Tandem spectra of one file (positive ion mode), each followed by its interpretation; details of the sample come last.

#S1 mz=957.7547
* 385.3615 = 4
* 573.6236 = 7
* 597.5905 = 4
* 607.5616 = 4
* 609.5540 = 6
* 610.4893 = 19
* 611.5872 = 5
* 612.4462 = 9
* 623.5682 = 20 (C38H75N2O4+)
* 624.5303 = 38 (C41H70NO3+)
* 625.5194 = 5
* 626.4504 = 6
* 629.5529 = 4
* 635.4128 = 5
* 636.5352 = 24 (C45H68N2+•)
* 637.5558 = 4
* 648.5328 = 4
* 655.4846 = 3
* 659.5997 = 7
* 660.5288 = 9 (C44H70NO3+)
* 662.5383 = 5
* 671.5820 = 4
* 922.0363 = 3
* 922.8260 = 9
* 925.8156 = 9
* 939.8748 = 19
* 940.7601 = 100 (C61H100N2O5+•)
* 941.7677 = 4
-> Best ion formula, uncertain: C61H101N2O6+. Another ion of the same compound would help confirm this. Estimated probability 0.55. Elutes at 4066 s.

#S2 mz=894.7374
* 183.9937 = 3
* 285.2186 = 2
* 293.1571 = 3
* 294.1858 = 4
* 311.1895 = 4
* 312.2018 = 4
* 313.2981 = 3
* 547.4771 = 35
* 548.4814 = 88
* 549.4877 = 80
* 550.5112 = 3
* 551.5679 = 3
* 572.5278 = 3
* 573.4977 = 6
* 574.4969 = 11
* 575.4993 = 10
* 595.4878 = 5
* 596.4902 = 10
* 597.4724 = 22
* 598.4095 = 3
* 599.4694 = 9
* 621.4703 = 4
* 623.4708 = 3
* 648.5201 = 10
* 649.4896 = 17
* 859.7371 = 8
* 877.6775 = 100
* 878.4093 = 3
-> Best ion formula, uncertain: C57H98NO6+. What was isolated is the M+2 isotope of that ion. Estimated probability 0.82. Elutes at 4077 s.

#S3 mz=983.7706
* 281.0524 = 12
* 283.0903 = 7 (C12H15N2O6+)
* 338.2444 = 10 (C23H32NO+)
* 355.1479 = 8
* 356.1328 = 7
* 429.1623 = 12
* 430.1293 = 11
* 431.1301 = 10
* 432.1834 = 9
* 503.2112 = 9
* 504.0674 = 7
* 505.2150 = 8
* 506.2281 = 8
* 624.5375 = 6
* 635.7007 = 7 (C44H91O+)
* 636.6698 = 34
* 637.4838 = 45 (C44H63NO2+•)
* 638.5635 = 48 (C46H72N+)
* 640.7185 = 7
* 647.5768 = 6
* 648.5210 = 9
* 649.5606 = 23 (C43H73N2O2+)
* 650.5693 = 17 (C40H76NO5+)
* 685.5951 = 7
* 686.5258 = 8
* 948.9091 = 8
* 965.9471 = 17
* 966.7728 = 100 (C63H102N2O5+•)
-> Best ion formula, uncertain: C63H103N2O6+. Another ion of the same compound would help confirm this. Estimated probability 0.65. Elutes at 4057 s.

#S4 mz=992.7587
* 293.2517 = 3
* 311.1807 = 3
* 337.2810 = 2
* 361.2899 = 5
* 385.2296 = 7
* 645.5353 = 2
* 647.4855 = 100 (C42H65NO4+•)
* 649.6252 = 7 (C46H81O+)
* 669.5667 = 4
* 671.4880 = 72 (C44H65NO4+•)
* 673.4921 = 8
* 695.4657 = 6
* 957.7155 = 3
* 975.7273 = 44
-> Best ion formula, uncertain: C65H102NO6+. This scan alone may not settle the call. Estimated probability 0.53. Elutes at 4077 s.

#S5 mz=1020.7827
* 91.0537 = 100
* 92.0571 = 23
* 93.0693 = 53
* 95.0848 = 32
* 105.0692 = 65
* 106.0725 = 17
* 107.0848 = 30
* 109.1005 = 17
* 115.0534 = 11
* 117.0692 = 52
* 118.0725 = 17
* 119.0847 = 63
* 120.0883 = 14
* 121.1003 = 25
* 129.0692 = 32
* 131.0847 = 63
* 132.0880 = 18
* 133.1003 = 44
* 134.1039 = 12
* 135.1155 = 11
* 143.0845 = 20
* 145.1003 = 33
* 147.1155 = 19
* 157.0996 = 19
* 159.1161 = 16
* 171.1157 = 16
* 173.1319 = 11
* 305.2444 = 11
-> Fragments with one fitting formula: 173.1319 C13H17+, 171.1157 C13H15+, 159.1161 C12H15+, 157.0996 C12H13+, 147.1155 C11H15+, 145.1003 C11H13+, 143.0845 C11H11+, 135.1155 C10H15+, 133.1003 C10H13+, 131.0847 C10H11+, 129.0692 C10H9+, 121.1003 C9H13+, 119.0847 C9H11+, 117.0692 C9H9+, 115.0534 C9H7+, 109.1005 C8H13+, 107.0848 C8H11+, 105.0692 C8H9+, 95.0848 C7H11+, 93.0693 C7H9+, 91.0537 C7H7+. Often a marker: 91.0537 (benzyl or tropylium); isomers are possible. Formula: undetermined. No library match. Elutes at 4068 s.

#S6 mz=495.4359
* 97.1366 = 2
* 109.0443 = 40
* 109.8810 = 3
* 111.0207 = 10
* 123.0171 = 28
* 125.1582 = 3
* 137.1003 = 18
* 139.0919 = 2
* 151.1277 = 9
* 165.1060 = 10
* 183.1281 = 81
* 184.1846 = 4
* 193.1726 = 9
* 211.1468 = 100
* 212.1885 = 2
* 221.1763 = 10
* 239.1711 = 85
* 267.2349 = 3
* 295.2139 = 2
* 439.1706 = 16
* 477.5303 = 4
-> The ion is C31H59O4+. This scan alone may not settle the call. Elutes at 4075 s.

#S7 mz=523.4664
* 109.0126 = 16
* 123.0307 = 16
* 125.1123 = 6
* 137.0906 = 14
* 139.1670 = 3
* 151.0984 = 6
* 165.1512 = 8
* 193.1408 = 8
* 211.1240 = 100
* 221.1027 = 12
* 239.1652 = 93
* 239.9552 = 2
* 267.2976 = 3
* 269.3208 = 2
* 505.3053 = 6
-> The ion is C33H63O4+. This scan alone may not settle the call. Elutes at 4078 s.

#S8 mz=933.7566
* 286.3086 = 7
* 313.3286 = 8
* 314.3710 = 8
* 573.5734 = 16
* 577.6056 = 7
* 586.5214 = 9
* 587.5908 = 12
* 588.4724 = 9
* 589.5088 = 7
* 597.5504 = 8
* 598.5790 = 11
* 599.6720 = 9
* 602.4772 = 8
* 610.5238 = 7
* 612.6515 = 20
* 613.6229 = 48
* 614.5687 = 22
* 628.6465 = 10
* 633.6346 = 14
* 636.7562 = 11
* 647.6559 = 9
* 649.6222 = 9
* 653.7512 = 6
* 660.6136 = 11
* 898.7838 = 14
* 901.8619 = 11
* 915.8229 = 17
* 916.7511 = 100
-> The ion is C59H101N2O6+. Another ion of the same compound would help confirm this. Elutes at 4080 s.

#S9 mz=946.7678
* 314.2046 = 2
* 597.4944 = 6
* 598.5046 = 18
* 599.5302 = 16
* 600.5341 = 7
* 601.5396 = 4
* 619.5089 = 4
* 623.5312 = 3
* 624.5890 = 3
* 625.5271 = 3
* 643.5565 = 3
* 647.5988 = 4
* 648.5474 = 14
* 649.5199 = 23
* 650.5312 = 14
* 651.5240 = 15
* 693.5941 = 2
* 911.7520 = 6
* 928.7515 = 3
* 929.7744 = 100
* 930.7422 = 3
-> Best ion formula, uncertain: C61H102NO6+. What was isolated is the M+2 isotope of that ion. Elutes at 4073 s.

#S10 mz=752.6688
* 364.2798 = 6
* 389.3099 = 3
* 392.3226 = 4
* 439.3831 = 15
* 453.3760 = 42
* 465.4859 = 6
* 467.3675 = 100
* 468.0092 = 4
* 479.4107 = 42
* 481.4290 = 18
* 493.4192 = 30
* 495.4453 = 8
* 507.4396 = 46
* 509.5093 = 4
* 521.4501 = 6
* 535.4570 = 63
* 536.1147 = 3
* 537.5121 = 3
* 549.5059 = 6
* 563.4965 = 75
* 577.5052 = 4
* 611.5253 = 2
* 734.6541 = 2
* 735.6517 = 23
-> The ion is C46H90NO6+. Much of the strong signal is not assigned to this ion. Elutes at 4054 s.

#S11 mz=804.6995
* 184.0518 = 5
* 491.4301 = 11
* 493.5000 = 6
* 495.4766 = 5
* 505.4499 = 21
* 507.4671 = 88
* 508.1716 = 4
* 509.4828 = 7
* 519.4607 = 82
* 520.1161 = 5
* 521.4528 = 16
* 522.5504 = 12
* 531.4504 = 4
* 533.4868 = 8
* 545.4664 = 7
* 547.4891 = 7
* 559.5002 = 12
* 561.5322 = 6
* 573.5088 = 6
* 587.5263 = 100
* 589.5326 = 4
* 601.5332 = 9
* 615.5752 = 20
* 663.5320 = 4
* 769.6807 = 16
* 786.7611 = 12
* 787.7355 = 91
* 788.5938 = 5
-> Best ion formula, uncertain: C50H94NO6+. Elutes at 4073 s.

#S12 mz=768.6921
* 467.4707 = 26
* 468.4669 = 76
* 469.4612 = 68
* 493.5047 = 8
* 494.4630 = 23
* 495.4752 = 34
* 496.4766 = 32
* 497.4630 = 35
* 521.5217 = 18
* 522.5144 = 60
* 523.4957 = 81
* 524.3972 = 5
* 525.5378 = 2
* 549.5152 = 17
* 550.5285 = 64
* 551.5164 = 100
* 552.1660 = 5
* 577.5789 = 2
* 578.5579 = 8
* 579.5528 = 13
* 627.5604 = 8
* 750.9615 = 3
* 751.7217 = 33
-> Best ion formula, uncertain: C47H92NO6+. What was isolated is the M+2 isotope of that ion. Elutes at 4079 s.

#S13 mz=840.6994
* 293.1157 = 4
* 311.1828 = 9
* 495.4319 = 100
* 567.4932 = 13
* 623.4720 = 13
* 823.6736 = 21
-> The ion is C53H94NO6+. Elutes at 4074 s.

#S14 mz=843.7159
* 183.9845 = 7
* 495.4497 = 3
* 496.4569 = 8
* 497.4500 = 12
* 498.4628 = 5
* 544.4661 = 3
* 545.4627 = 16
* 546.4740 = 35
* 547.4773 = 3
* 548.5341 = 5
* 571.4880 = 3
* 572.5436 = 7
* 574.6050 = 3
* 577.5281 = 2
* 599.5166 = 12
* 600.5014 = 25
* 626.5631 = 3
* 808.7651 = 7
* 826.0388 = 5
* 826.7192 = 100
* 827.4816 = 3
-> Best ion formula, uncertain: C53H96NO6+. What was isolated is the M+1 isotope of that ion. Elutes at 4055 s.

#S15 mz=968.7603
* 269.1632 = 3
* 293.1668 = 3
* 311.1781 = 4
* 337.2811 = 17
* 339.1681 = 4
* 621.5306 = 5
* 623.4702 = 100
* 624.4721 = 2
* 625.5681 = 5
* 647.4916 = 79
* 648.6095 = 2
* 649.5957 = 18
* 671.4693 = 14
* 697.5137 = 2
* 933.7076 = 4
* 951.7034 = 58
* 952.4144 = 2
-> Best ion formula, uncertain: C63H102NO6+. Elutes at 4084 s.

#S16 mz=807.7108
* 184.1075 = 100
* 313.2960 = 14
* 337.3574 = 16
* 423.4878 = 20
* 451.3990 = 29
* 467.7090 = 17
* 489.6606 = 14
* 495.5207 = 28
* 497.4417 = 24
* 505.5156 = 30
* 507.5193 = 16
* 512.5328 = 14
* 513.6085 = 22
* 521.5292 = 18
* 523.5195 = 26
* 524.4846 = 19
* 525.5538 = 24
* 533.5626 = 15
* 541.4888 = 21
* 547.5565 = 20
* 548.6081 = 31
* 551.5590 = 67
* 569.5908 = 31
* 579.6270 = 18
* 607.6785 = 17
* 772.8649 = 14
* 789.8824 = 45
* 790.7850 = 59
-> Best ion formula, uncertain: C49H95N2O6+. Another ion of the same compound would help confirm this. Elutes at 4082 s.

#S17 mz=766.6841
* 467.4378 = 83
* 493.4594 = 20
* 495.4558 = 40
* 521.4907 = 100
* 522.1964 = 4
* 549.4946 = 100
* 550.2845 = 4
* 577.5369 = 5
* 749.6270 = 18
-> The ion is C47H92NO6+. This scan alone may not settle the call. Elutes at 4075 s.

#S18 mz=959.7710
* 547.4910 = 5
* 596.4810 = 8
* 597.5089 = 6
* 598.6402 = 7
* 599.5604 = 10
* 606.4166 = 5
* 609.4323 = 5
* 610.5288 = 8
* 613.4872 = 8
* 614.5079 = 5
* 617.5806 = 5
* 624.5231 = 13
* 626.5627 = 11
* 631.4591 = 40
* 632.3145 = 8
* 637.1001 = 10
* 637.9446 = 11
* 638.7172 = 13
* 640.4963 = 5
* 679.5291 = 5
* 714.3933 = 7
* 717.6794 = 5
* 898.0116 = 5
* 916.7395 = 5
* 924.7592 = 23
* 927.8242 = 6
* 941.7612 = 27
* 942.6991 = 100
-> Best ion formula, uncertain: C61H103N2O6+. Another ion of the same compound would help confirm this. Elutes at 4072 s.

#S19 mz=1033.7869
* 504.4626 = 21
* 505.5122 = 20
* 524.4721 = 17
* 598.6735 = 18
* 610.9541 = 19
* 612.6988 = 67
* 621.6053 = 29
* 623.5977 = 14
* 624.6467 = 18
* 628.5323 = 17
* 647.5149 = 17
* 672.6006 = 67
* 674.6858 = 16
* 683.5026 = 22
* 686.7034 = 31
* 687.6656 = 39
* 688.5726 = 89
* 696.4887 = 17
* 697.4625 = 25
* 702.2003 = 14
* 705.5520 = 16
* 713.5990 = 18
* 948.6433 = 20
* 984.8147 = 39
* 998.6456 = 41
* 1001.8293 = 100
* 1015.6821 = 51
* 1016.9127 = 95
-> Best ion formula, uncertain: C67H105N2O6+. Another ion of the same compound would help confirm this. Elutes at 4060 s.

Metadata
Organism: Mus musculus
Sample: material: lung; method: LC-MS/MS lipidomics, HSS T3 column, Velos Orbitrap, positive mode; strain: C57BL/6J
Project: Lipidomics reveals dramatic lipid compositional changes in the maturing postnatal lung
